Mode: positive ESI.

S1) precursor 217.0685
x=217.0686 y=1000 "C13H13OS+ (precursor)"
x=200.0656 y=534 "C13H12S+•"
x=199.0578 y=121 "C13H11S+"
x=184.0344 y=94 "C12H8S+•"
x=176.1071 y=56
x=155.0857 y=36 "C12H11+"
x=201.0687 y=34
x=185.0421 y=28 "C12H9S+"
x=141.0699 y=14
x=163.1482 y=14
-> C13H13OS+; most likely C13H12OS as [M+H]+. No structure assigned. Eluted at 2.8 min.
Ranked candidates for C13H12OS [M+H]+: 1-methylsulfinyl-4-phenylbenzene, CS(=O)c1ccc(-c2ccccc2)cc1: 0.08; 1-methylsulfinyl-2-phenylbenzene, CS(=O)c1ccccc1-c1ccccc1: 0.06; none of these: 0.86

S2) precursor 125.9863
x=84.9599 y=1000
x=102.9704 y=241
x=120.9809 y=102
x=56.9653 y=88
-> Likely calcium adduct ion: CaC3H4NO2+. Eluted at 2.9 min.

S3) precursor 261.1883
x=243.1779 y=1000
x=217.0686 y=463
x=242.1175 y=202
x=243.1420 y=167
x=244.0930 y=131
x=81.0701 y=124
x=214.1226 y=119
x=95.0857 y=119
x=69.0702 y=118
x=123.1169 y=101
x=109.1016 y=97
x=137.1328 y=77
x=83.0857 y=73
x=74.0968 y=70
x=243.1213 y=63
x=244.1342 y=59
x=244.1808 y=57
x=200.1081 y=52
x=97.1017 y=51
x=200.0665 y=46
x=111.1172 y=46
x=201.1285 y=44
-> Losses from the precursor: H2O to 243.1779. Fragments with one fitting formula: 97.1017 C7H13+, 83.0857 C6H11+, 74.0968 C4H12N+, 69.0702 C5H9+. Eluted at 2.9 min.

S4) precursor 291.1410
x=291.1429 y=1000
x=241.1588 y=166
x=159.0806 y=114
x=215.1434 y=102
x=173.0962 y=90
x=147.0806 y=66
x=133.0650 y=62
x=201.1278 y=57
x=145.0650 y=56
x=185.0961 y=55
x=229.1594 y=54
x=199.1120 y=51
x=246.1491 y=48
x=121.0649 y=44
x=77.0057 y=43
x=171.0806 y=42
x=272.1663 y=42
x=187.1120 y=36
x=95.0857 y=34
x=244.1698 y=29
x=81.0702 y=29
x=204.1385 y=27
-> Candidate ion formulas, none certain: C17H23O2S+ (score 0.77, explains 88%). If C17H23O2S+: main product ions: 241.1588 C17H21O+, 229.1594 C16H21O+, 215.1434 C15H19O+, 201.1278 C14H17O+, 199.1120 C14H15O+, 187.1120 C13H15O+, 185.0961 C13H13O+, 173.0962 C12H13O+, 171.0806 C12H11O+, 159.0806 C11H11O+, 147.0806 C10H11O+, 145.0650 C10H9O+, 133.0650 C9H9O+, 121.0649 C8H9O+, 95.0857 C7H11+, 81.0702 C6H9+, 77.0057 C2H5OS+. Eluted at 2.9 min.

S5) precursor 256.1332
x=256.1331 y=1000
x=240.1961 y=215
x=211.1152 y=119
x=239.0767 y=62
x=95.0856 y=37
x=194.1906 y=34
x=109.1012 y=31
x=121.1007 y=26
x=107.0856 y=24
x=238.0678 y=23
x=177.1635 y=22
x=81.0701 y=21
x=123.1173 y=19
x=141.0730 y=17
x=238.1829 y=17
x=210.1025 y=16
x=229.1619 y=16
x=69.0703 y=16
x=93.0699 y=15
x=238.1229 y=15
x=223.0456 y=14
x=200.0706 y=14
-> The ion is C16H18NO2+. A better scan would help confirm this. Eluted at 2.9 min.

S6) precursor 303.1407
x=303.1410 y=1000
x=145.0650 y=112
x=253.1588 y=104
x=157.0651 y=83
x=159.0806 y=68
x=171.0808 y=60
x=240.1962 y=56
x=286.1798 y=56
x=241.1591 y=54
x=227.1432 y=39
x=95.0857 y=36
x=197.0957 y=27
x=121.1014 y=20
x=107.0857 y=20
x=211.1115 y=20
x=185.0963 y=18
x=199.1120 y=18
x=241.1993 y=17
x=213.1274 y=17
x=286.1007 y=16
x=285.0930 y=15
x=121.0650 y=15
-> Likely calcium adduct ion: CaC12H27N2O2S+. Eluted at 2.9 min.

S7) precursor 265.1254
x=265.1250 y=1000 "C15H21O2S+ (precursor)"
x=248.1647 y=261
x=223.1131 y=251
x=215.1434 y=228 "C15H19O+"
x=189.1277 y=202 "C13H17O+"
x=175.1119 y=146 "C12H15O+"
x=147.0806 y=123 "C10H11O+"
x=173.0965 y=116 "C12H13O+"
x=159.0807 y=114 "C11H11O+"
x=107.0492 y=98 "C7H7O+"
x=220.1700 y=96
x=145.0652 y=78 "C10H9O+"
x=224.1168 y=72
x=121.0648 y=68 "C8H9O+"
x=246.1495 y=63
x=177.0371 y=58 "C10H9OS+"
x=77.0057 y=56 "C2H5OS+"
x=161.0965 y=56 "C11H13O+"
x=219.1379 y=50 "C14H19O2+"
x=218.1546 y=49
x=195.0481 y=45 "C10H11O2S+"
x=133.0649 y=44 "C9H9O+"
-> Ion formula probably C15H21O2S+. Eluted at 2.9 min.

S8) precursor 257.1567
x=257.1596 y=1000 "C14H25O2S+ (precursor)"
x=240.1960 y=564
x=213.1309 y=495 "C12H21OS+"
x=95.0856 y=446 "C7H11+"
x=109.1013 y=348 "C8H13+"
x=81.0700 y=315 "C6H9+"
x=123.1169 y=274 "C9H15+"
x=211.1144 y=257 "C12H19OS+"
x=107.0857 y=253 "C8H11+"
x=141.0738 y=205 "C8H13S+"
x=229.1619 y=197 "C13H25OS+"
x=93.0697 y=164 "C7H9+"
x=240.0609 y=155
x=121.1018 y=141 "C9H13+"
x=135.1171 y=136 "C10H15+"
x=69.0705 y=132 "C5H9+"
x=239.1478 y=129 "C14H23OS+"
x=217.0688 y=127
x=133.1015 y=126 "C10H13+"
x=199.1130 y=125
x=205.1599 y=123 "C14H21O+"
x=238.1813 y=121
-> Ion formula probably C14H25O2S+. Eluted at 2.9 min.

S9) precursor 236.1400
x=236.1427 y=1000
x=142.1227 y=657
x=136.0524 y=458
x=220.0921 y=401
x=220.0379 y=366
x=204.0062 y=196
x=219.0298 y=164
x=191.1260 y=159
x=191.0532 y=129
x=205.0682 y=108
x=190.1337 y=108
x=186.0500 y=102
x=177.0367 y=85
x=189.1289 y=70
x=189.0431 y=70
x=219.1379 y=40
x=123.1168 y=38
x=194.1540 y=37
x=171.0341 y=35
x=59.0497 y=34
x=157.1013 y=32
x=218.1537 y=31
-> Ion formula probably C11H23ClNO2+. A better scan would help confirm this. Eluted at 2.9 min.

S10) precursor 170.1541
x=170.1541 y=1000 "C10H20NO+ (precursor)"
x=88.9527 y=122
x=83.0857 y=103 "C6H11+"
x=69.0702 y=98 "C5H9+"
x=89.0711 y=70
x=100.1121 y=50 "C6H14N+"
x=72.0448 y=46 "C3H6NO+"
x=97.1012 y=46 "C7H13+"
x=95.0857 y=30 "C7H11+"
x=153.1279 y=30 "C10H17O+"
x=106.9632 y=29
x=125.1326 y=28 "C9H17+"
x=55.0548 y=27 "C4H7+"
x=56.9653 y=26
x=57.0704 y=26 "C4H9+"
x=109.1013 y=25 "C8H13+"
x=114.0916 y=24 "C6H12NO+"
x=111.1168 y=24 "C8H15+"
x=107.0855 y=22 "C8H11+"
x=111.0806 y=21 "C7H11O+"
x=128.9509 y=20
x=142.1464 y=18
-> C10H20NO+; most likely C10H19NO as [M+H]+. No structure assigned. Eluted at 2.9 min.

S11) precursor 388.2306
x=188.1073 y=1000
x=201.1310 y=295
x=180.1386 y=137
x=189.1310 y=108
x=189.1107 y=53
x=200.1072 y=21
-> Candidate ion formulas, none certain: C23H34NO2S+ (score 0.38, explains 86%). Eluted at 3.0 min.

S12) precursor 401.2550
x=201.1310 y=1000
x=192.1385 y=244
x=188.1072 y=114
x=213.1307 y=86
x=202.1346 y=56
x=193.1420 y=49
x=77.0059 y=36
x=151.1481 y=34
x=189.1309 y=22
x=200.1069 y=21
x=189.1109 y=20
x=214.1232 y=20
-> Possibly a dimer of the ion at 201.1310. Candidate ion formulas, none certain: C22H41O2S2+ (score 0.18, explains 63%). Eluted at 3.0 min.

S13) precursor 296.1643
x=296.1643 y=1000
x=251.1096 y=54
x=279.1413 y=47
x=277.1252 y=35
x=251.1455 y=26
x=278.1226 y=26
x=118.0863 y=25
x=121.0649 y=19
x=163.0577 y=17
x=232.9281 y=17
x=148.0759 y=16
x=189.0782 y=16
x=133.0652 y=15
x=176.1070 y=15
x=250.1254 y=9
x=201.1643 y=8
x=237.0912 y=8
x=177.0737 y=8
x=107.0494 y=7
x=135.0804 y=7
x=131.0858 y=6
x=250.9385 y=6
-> Ion formula probably C19H22NO2+. Eluted at 3.0 min.

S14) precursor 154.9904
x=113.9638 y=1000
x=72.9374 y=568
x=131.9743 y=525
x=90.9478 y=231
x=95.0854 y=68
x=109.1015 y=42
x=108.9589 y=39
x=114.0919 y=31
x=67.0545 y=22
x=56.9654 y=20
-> Reads as inorganic or metal-containing ion. Eluted at 3.0 min.

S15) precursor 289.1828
x=271.1729 y=1000 "C15H27O2S+"
x=289.1850 y=369 "C15H29O3S+ (precursor)"
x=123.1169 y=349 "C9H15+"
x=109.1013 y=236 "C8H13+"
x=95.0856 y=197 "C7H11+"
x=141.0734 y=177 "C8H13S+"
x=83.0857 y=168 "C6H11+"
x=69.0702 y=158 "C5H9+"
x=81.0701 y=146 "C6H9+"
x=121.1012 y=135 "C9H13+"
x=253.1621 y=107 "C15H25OS+"
x=239.1433 y=96
x=272.1697 y=92
x=165.1279 y=87 "C11H17O+"
x=244.1700 y=85
x=107.0856 y=84 "C8H11+"
x=147.1168 y=71 "C11H15+"
x=101.0421 y=57 "C5H9S+"
x=137.1326 y=53 "C10H17+"
x=270.1510 y=51
x=115.0580 y=49 "C6H11S+"
x=99.0262 y=48 "C5H7S+"
-> Ion formula probably C15H29O3S+. Eluted at 3.0 min.

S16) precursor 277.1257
x=277.1246 y=1000 "C16H21O2S+ (precursor)"
x=227.1433 y=187 "C16H19O+"
x=201.1275 y=139 "C14H17O+"
x=260.1646 y=98
x=159.0805 y=83 "C11H11O+"
x=187.1122 y=80 "C13H15O+"
x=215.1436 y=74 "C15H19O+"
x=185.0967 y=62 "C13H13O+"
x=235.1127 y=60
x=231.1372 y=49 "C15H19O2+"
x=258.1543 y=49
x=171.0806 y=48 "C12H11O+"
x=145.0649 y=44 "C10H9O+"
x=173.0971 y=43 "C12H13O+"
x=231.0834 y=43 "C14H15OS+"
x=259.1538 y=42
x=230.1520 y=40
x=133.0650 y=40 "C9H9O+"
x=254.0765 y=39
x=232.1700 y=38
x=225.0432 y=32
x=147.0803 y=31 "C10H11O+"
-> Ion formula probably C16H21O2S+. Eluted at 3.0 min.

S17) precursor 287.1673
x=269.1572 y=1000 "C15H25O2S+"
x=287.1687 y=316 "C15H27O3S+ (precursor)"
x=241.1619 y=198 "C14H25OS+"
x=95.0856 y=101 "C7H11+"
x=270.1483 y=98
x=265.0749 y=86
x=251.1460 y=72 "C15H23OS+"
x=240.9107 y=64
x=268.1318 y=64
x=81.0701 y=63 "C6H9+"
x=109.1013 y=62 "C8H13+"
x=121.1013 y=61 "C9H13+"
x=179.0156 y=59
x=107.0856 y=52 "C8H11+"
x=123.1170 y=48 "C9H15+"
x=135.1170 y=45 "C10H15+"
x=119.0858 y=44 "C9H11+"
x=270.0709 y=43
x=241.0692 y=43
x=226.1231 y=43
x=237.1284 y=40
x=240.1390 y=38
-> C15H27O3S+; most likely C15H26O3S as [M+H]+. No structure assigned. Eluted at 3.0 min.
Ranked candidates for C15H26O3S [M+H]+: 4-hydroxy-3-(1-hydroxyethyl)-5-methyl-5-octylthiophen-2-one, CCCCCCCCC1(C)SC(=O)C(C(C)O)=C1O: 0.29; none of these: 0.71

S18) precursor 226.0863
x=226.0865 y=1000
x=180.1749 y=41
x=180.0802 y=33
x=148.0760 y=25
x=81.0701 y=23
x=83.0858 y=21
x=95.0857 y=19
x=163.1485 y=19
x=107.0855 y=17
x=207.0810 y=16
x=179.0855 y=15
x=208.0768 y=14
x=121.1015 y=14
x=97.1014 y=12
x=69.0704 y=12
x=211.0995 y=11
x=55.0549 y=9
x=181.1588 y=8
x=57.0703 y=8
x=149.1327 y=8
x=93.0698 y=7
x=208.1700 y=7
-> Ion formula probably C14H12NO2+. Eluted at 3.0 min.

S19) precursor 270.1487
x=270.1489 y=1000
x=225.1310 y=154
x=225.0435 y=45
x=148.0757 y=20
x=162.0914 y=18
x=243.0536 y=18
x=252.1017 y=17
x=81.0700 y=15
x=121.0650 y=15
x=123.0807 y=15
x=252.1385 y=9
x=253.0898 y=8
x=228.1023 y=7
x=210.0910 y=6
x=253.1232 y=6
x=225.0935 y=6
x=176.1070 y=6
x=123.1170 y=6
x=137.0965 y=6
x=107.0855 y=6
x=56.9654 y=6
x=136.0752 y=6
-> C17H20NO2+; most likely C17H19NO2 as [M+H]+. No structure assigned. Eluted at 3.0 min.

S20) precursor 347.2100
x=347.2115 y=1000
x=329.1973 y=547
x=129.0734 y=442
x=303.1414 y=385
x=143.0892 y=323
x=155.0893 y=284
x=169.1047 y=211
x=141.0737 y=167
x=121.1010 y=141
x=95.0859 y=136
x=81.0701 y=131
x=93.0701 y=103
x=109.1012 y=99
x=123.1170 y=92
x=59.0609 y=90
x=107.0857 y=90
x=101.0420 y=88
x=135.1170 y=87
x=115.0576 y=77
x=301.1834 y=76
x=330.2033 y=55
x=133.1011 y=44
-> Fragments with one fitting formula: 135.1170 C10H15+, 133.1011 C10H13+, 123.1170 C9H15+, 121.1010 C9H13+, 109.1012 C8H13+, 107.0857 C8H11+, 95.0859 C7H11+, 93.0701 C7H9+, 81.0701 C6H9+, 59.0609 C2H7N2+. Eluted at 3.0 min.

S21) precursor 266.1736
x=266.1743 y=1000 "C15H24NO3+ (precursor)"
x=248.1646 y=986 "C15H22NO2+"
x=220.1699 y=193 "C14H22NO+"
x=136.0759 y=185 "C8H10NO+"
x=221.0997 y=137
x=122.0601 y=111 "C7H8NO+"
x=249.1682 y=77
x=107.0492 y=68 "C7H7O+"
x=248.1092 y=66
x=191.0527 y=62
x=121.0650 y=55 "C8H9O+"
x=250.0462 y=50
x=189.1278 y=43 "C13H17O+"
x=205.0687 y=40
x=147.0806 y=39
x=150.0915 y=38
x=230.1547 y=34
x=175.1124 y=33
x=108.0448 y=32
x=215.1439 y=32
x=161.0964 y=30
x=192.0571 y=29
-> C15H24NO3+; most likely C15H23NO3 as [M+H]+. No structure assigned. Eluted at 3.0 min.

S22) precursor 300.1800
x=123.1170 y=1000 "C9H15+"
x=86.0602 y=690 "C4H8NO+"
x=168.1386 y=370 "C10H18NO+"
x=281.1569 y=195
x=58.0656 y=186 "C3H8N+"
x=284.0859 y=169
x=282.1512 y=152
x=81.0701 y=131 "C6H9+"
x=283.1741 y=118
x=95.0856 y=100 "C7H11+"
x=112.0758 y=100 "C6H10NO+"
x=101.0710 y=86
x=253.1630 y=83
x=254.1552 y=70
x=109.1013 y=68 "C8H13+"
x=121.1012 y=60 "C9H13+"
x=107.0855 y=56 "C8H11+"
x=124.1203 y=49
x=89.0599 y=46 "C4H9O2+"
x=282.1027 y=43
x=84.9601 y=37
x=100.0760 y=26
-> Ion formula probably C15H26NO5+. Eluted at 3.0 min.

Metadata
Source given for the study: environmental samples
MS platform: Q Exactive
Preparation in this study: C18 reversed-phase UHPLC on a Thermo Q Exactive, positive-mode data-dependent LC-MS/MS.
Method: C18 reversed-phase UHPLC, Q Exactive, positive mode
Project: EMP 500 Metabolomics
